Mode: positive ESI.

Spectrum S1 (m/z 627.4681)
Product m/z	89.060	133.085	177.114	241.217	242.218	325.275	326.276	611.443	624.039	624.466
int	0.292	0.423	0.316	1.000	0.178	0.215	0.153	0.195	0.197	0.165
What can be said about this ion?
Ion C32H67O11+, likely [M+H]+ of C32H66O11; structure open. Eluted at 6.5 min.

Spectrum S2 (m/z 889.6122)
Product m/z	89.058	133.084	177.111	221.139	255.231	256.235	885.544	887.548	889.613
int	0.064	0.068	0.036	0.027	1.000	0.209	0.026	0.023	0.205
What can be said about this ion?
[M+H]+ of C44H88O17; a weak lead is CCCCCCCCCCCCCC(=O)OCCOCCOCCOCCOCCOCCOCCOCCOCCOCCOCCOCCOCCOCCOCCO or something close to it. Eluted at 6.8 min.
Candidates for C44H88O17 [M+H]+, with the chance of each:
- CCCCCCCCCCCCCC(=O)OCCOCCOCCOCCOCCOCCOCCOCCOCCOCCOCCOCCOCCOCCOCCO, p=0.65
- something else, p=0.35
Peak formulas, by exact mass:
- 255.231 C16H31O2+
- 889.613 C44H89O17+ (precursor)

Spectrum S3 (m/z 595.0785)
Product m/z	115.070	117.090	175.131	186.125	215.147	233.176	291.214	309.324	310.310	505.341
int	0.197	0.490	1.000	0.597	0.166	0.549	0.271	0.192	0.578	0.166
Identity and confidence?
No confident match or formula. Eluted at 9.2 min.

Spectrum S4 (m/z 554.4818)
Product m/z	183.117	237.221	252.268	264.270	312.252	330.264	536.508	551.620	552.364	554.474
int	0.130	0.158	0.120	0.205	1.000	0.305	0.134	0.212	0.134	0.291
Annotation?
Ion formula probably C33H64NO5+. A better scan would help confirm this. Eluted at 9.5 min.
Candidates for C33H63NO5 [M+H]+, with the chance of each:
- CC(C)CCCCCCCCCCCC(=O)OC(CCCCCCCCCCC(C)C)CC(=O)NCC(=O)O, p=0.07
- Topostin B-553, CCCCCCCCCCCCCC(CC(=O)NCC(=O)O)OC(=O)CCCCCCCCCCCC(C)C, p=0.05
- something else, p=0.88
Peak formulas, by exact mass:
- 183.117 C14H15+
- 237.221 C16H29O+
- 252.268 C17H34N+
- 312.252 C18H34NO3+
- 330.264 C18H36NO4+
- 554.474 C33H64NO5+ (precursor)

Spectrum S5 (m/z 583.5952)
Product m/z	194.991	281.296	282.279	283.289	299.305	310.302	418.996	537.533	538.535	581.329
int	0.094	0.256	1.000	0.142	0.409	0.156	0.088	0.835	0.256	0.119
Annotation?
[M+NH4]+ of C36H72N2O2; a weak lead is N-[2-(hexadecanoylamino)ethyl]octadecanamide, CCCCCCCCCCCCCCCCCC(=O)NCCNC(=O)CCCCCCCCCCCCCCC or something close to it. What was isolated is the M+1 isotope of that ion. Eluted at 10.5 min.

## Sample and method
Source: Homo sapiens
MS platform: maXis
Study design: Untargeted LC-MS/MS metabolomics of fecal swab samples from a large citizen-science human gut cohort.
Clinical group: unhealthy (not otherwise specified)
Extract: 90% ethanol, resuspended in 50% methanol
Material: feces
Data set: AmericanGut3K dataset
